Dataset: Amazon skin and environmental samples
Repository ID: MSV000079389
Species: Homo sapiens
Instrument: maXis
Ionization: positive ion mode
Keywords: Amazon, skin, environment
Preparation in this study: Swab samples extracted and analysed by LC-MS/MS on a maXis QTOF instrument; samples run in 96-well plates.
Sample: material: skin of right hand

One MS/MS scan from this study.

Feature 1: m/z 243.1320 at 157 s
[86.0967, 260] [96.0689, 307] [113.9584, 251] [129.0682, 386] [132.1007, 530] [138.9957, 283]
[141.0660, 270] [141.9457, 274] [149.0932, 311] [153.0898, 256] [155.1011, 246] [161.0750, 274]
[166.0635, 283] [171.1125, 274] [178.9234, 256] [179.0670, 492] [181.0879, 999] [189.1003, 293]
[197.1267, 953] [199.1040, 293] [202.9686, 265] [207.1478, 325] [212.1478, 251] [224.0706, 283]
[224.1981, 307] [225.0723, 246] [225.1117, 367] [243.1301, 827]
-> Losses from the precursor: CH2O2 to 197.1267, 3 H2O to 189.1003. Fragments with one fitting formula: 86.0967 C5H12N+. Commonly read as 86.0967 (leucine or isoleucine immonium), though other structures fit. No formula scored well. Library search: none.
